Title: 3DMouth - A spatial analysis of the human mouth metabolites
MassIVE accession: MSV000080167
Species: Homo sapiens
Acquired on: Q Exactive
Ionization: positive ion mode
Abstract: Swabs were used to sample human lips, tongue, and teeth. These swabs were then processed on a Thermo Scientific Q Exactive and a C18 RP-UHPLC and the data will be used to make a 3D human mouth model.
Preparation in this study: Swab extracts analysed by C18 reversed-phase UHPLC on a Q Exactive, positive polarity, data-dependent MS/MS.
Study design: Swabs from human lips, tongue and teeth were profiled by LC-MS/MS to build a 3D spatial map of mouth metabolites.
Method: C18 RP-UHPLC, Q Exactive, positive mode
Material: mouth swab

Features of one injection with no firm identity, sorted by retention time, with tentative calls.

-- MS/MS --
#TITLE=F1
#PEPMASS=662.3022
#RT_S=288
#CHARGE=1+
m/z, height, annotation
645.2759, 38, C31H41N4O11+ (loss of NH3)
365.1704, 57, 
259.1075, 44, C14H15N2O3+
219.0763, 93, C11H11N2O3+
217.1069, 94, 
193.0971, 55, C10H13N2O2+
173.0808, 48, 
155.0702, 100, 
149.0709, 78, C8H9N2O+
111.0443, 30, C6H7O2+
ID: Tentative composition C31H44N5O11+.

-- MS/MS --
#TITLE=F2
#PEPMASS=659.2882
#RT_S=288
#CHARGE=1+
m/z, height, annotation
659.2889, 100, precursor
499.2141, 8, 
473.1989, 21, 
399.1618, 9, 
217.1066, 8, 
173.0807, 10, 
155.0702, 26, 
111.0444, 7, C6H7O2+
103.0757, 9, C5H11O2+
89.0603, 6, C4H9O2+
ID: Tentative composition C29H48NaO15+.

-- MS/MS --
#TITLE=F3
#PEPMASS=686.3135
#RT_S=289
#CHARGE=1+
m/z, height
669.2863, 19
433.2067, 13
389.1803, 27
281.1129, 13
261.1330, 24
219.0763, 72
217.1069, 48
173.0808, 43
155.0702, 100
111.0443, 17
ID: Neutral losses: NH3 to 669.2863. Tentative formulas, best first: C36H48NO12+ (score 0.12, explains 96%).

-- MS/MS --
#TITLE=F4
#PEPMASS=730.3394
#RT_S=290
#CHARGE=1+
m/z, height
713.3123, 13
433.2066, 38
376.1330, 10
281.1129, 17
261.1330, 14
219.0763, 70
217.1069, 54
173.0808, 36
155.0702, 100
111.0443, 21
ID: Neutral losses: NH3 to 713.3123. Tentative formulas, best first: C38H52NO13+ (score 0.09, explains 96%).

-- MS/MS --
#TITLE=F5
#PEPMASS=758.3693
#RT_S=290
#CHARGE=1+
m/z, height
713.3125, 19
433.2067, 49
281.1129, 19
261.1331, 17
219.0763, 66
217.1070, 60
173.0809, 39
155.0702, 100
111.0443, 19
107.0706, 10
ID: Neutral losses: C2H7N to 713.3125.

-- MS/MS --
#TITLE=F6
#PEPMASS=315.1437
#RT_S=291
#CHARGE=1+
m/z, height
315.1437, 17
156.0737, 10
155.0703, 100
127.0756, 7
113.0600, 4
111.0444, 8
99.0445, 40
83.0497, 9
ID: Tentative formulas, best first: C15H23O7+ (score 0.58, explains 86%). If right, neutral C15H22O7, [M+H]+. Under C15H23O7+: peaks explained: 127.0756 C7H11O2+, 113.0600 C6H9O2+, 111.0444 C6H7O2+, 99.0445 C5H7O2+, 83.0497 C5H7O+.

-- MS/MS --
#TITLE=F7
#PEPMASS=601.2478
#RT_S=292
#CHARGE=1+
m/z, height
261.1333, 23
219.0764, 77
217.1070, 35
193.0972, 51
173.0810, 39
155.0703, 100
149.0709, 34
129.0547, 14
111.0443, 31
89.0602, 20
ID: Fragments with one fitting formula: 89.0602 C4H9O2+. Often a marker: 89.0602 (polyethylene glycol unit); isomers are possible.

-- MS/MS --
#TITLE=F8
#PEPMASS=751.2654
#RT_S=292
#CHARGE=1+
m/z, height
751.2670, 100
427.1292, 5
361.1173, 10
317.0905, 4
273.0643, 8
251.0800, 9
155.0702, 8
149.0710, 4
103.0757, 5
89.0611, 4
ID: Fragments with one fitting formula: 89.0611 C4H9O2+. Often a marker: 89.0611 (polyethylene glycol unit); isomers are possible.

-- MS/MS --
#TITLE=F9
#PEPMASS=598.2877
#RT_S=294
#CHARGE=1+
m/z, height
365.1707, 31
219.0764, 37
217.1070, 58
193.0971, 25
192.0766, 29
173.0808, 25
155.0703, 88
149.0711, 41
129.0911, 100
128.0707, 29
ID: No annotation.

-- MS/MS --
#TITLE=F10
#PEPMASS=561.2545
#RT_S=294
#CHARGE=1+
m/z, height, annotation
561.2538, 11, precursor
217.1069, 33, C10H17O5+
174.0841, 10, 
173.0808, 100, 
156.0735, 10, 
155.0702, 100, 
129.0547, 7, C6H9O3+
127.0755, 6, C7H11O2+
111.0443, 24, C6H7O2+
83.0497, 10, C5H7O+
ID: Tentative composition C26H41O13+. Another ion of the same compound would help confirm this.

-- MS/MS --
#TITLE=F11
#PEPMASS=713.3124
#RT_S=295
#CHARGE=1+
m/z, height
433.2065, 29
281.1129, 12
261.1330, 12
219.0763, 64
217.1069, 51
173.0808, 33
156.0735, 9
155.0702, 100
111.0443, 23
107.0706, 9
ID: Not annotated.

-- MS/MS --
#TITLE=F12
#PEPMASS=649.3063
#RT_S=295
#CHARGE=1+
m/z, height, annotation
218.1103, 15, 
217.1069, 28, C10H17O5+
174.0841, 9, 
173.0807, 24, 
157.0750, 7, 
156.0735, 39, 
155.0701, 100, 
112.0476, 5, 
111.0443, 19, C6H7O2+
83.0497, 8, C5H7O+
ID: Tentative composition C30H49O15+.
Structure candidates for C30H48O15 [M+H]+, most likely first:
O=C1CCCCC(=O)OCCOCCOC(=O)CCCCC(=O)OCCOCCOC(=O)CCCCC(=O)OCCOCCO1 (in silico): 0.22
other: 0.78

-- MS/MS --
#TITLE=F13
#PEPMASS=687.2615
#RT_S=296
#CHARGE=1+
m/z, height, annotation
687.2622, 100, precursor
273.0636, 1, C11H13O8+
251.0802, 2, 
219.0768, 2, C11H16KO2+
217.1068, 3, C10H17O5+
173.0809, 2, 
155.0701, 7, 
149.0730, 1, C8H14K+
111.0445, 2, C6H7O2+
101.0611, 1, C5H9O2+
ID: Likely formula C30H48O15 ([M+K]+, ion C30H48KO15+). Likely class: Carboxylic acids and derivatives. Another ion of the same compound would help confirm this.

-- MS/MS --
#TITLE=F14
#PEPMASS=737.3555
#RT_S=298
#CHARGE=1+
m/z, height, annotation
389.1804, 5, 
261.1331, 5, C12H21O6+
217.1069, 28, C10H17O5+
173.0808, 32, 
156.0736, 9, 
155.0702, 100, 
129.0547, 6, C6H9O3+
111.0443, 15, C6H7O2+
89.0602, 6, C4H9O2+
83.0497, 7, C5H7O+
ID: Tentative composition C34H57O17+. Another ion of the same compound would help confirm this.

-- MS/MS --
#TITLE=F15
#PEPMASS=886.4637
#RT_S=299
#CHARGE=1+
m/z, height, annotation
433.2065, 6, 
261.1330, 9, C12H21O6+
217.1068, 28, C10H17O5+
173.0807, 36, 
156.0735, 9, 
155.0701, 100, 
137.0596, 6, C8H9O2+
111.0443, 17, C6H7O2+
89.0602, 12, C4H9O2+
83.0497, 6, C5H7O+
ID: Tentative composition C40H72NO20+.

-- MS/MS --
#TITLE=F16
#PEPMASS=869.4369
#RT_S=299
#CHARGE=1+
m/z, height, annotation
433.2068, 7, 
389.1803, 7, 
261.1330, 9, C12H21O6+
217.1069, 30, C10H17O5+
173.0808, 35, 
156.0736, 9, 
155.0702, 100, 
111.0443, 18, C6H7O2+
89.0602, 13, C4H9O2+
83.0497, 7, C5H7O+
ID: Tentative composition C40H69O20+. Another ion of the same compound would help confirm this.

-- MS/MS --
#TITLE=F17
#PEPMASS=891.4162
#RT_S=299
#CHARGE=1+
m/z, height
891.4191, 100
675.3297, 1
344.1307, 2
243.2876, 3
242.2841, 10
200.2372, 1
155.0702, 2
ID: Tentative composition C40H68NaO20+. Another ion of the same compound would help confirm this.

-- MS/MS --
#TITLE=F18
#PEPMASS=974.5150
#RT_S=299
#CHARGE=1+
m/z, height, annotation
261.1330, 9, C12H21O6+
217.1069, 25, C10H17O5+
173.0808, 35, 
156.0736, 8, 
155.0702, 100, 
137.0596, 7, C8H9O2+
133.0859, 7, 
111.0443, 17, C6H7O2+
89.0602, 15, C4H9O2+
83.0497, 6, C5H7O+
ID: Tentative composition C44H80NO22+.

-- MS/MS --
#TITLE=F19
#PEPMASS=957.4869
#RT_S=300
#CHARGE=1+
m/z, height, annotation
433.2067, 8, 
261.1332, 11, C12H21O6+
217.1070, 30, C10H17O5+
173.0809, 36, 
156.0736, 8, 
155.0702, 100, 
133.0860, 9, 
111.0443, 16, C6H7O2+
89.0602, 18, C4H9O2+
83.0497, 7, C5H7O+
ID: Tentative composition C44H77O22+. Another ion of the same compound would help confirm this.

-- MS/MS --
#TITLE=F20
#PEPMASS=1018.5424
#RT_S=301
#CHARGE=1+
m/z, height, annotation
261.1330, 11, C12H21O6+
217.1069, 27, C10H17O5+
173.0808, 36, 
156.0735, 8, 
155.0702, 100, 
137.0597, 8, C8H9O2+
133.0860, 9, 
111.0443, 17, C6H7O2+
89.0602, 18, C4H9O2+
83.0497, 7, C5H7O+
ID: Tentative composition C46H84NO23+.

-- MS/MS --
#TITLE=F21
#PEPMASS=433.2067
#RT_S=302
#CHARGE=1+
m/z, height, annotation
433.2067, 29, precursor
389.1803, 7, C18H29O9+ (loss of C2H4O)
217.1069, 15, C10H17O5+
173.0808, 22, 
156.0735, 10, 
155.0702, 100, 
127.0755, 5, C7H11O2+
111.0443, 17, C6H7O2+
83.0497, 7, C5H7O+
ID: [M+H]+ of C20H32O10; best candidate, uncertain: 1,4,7,14,17,20-hexaoxacyclohexacosane-8,13,21,26-tetrone, O=C1CCCCC(=O)OCCOCCOC(=O)CCCCC(=O)OCCOCCO1. Likely class: Carboxylic acids and derivatives.
Structure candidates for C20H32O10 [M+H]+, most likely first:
1,4,7,14,17,20-hexaoxacyclohexacosane-8,13,21,26-tetrone, O=C1CCCCC(=O)OCCOCCOC(=O)CCCCC(=O)OCCOCCO1: 0.67
other: 0.33

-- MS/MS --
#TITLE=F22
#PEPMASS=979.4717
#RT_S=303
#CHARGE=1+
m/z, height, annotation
979.4715, 100, precursor
259.1082, 3, 
219.0767, 2, 
217.1072, 4, 
193.0976, 2, 
173.0809, 3, 
156.0738, 2, 
155.0703, 9, 
149.0729, 2, 
111.0445, 2, C6H7O2+
ID: Tentative composition C44H76NaO22+. Another ion of the same compound would help confirm this.

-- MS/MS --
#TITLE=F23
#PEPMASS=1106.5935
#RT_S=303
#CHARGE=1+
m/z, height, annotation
261.1331, 12, C12H21O6+
217.1069, 26, C10H17O5+
199.0964, 8, C10H15O4+
173.0808, 35, 
156.0736, 8, 
155.0702, 100, 
137.0597, 9, C8H9O2+
133.0859, 11, 
111.0443, 16, C6H7O2+
89.0602, 22, C4H9O2+
ID: Likely formula C50H88O25 ([M+NH4]+, ion C50H92NO25+).

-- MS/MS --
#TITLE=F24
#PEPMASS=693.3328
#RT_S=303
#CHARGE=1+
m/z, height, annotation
693.3322, 6, precursor
433.2064, 7, C20H33O10+
261.1330, 7, C12H21O6+
217.1069, 26, C10H17O5+
173.0807, 28, 
156.0735, 8, 
155.0702, 100, 
129.0547, 6, C6H9O3+
111.0443, 19, C6H7O2+
83.0496, 8, C5H7O+
ID: Likely formula C32H52O16 ([M+H]+, ion C32H53O16+).

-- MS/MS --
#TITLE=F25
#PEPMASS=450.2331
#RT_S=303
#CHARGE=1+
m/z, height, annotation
434.2099, 22, 
433.2066, 73, C20H33O10+ (loss of NH3)
389.1802, 10, C18H29O9+ (loss of C2H7NO)
217.1069, 18, C10H17O5+
173.0808, 23, 
156.0735, 10, 
155.0702, 100, 
111.0443, 13, C6H7O2+
83.0496, 5, C5H7O+
ID: [M+NH4]+ of C20H32O10, probably 1,4,7,14,17,20-hexaoxacyclohexacosane-8,13,21,26-tetrone, O=C1CCCCC(=O)OCCOCCOC(=O)CCCCC(=O)OCCOCCO1.
Structure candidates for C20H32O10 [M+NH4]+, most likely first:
1,4,7,14,17,20-hexaoxacyclohexacosane-8,13,21,26-tetrone, O=C1CCCCC(=O)OCCOCCOC(=O)CCCCC(=O)OCCOCCO1: 0.74
other: 0.26

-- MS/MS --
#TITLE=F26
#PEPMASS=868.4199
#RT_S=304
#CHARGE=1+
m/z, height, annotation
433.2066, 14, 
401.1803, 19, 
229.1068, 8, C11H17O5+
217.1069, 37, C10H17O5+
185.0807, 14, C9H13O4+
173.0808, 47, 
155.0702, 100, 
129.0547, 14, C6H9O3+
111.0443, 34, C6H7O2+
83.0497, 8, C5H7O+
ID: Tentative composition C39H66NO20+.

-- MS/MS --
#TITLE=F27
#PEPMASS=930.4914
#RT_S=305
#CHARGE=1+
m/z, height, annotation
433.2065, 8, 
261.1330, 11, C12H21O6+
217.1069, 30, C10H17O5+
173.0808, 38, 
156.0737, 9, 
155.0702, 100, 
137.0597, 7, C8H9O2+
133.0860, 7, 
111.0443, 18, C6H7O2+
89.0602, 15, C4H9O2+
ID: Tentative composition C42H76NO21+.

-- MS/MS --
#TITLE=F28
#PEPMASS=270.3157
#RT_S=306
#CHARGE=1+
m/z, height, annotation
270.3152, 100, precursor
254.2476, 1, 
187.2249, 1, 
186.2215, 10, C12H28N+ (loss of C6H12)
184.2083, 1, C12H26N+ (loss of C6H14)
123.0932, 1, 
102.1280, 1, C6H16N+
100.0760, 7, 
85.1016, 1, C6H13+
ID: Tentative composition C18H40N+.

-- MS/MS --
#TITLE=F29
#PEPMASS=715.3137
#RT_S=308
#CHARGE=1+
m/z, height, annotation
715.3142, 100, precursor
434.2128, 2, 
219.0765, 4, 
218.1132, 2, 
217.1067, 5, 
173.0809, 6, 
156.0757, 3, 
155.0702, 15, 
111.0443, 3, C6H7O2+
89.0602, 3, C4H9O2+
ID: Likely formula C32H52O16 ([M+Na]+, ion C32H52NaO16+). Another ion of the same compound would help confirm this.

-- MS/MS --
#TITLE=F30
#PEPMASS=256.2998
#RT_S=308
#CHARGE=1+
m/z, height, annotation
256.2996, 100, precursor
145.1782, 2, 
144.1746, 15, C9H22N+
ID: The ion is C17H38N+.
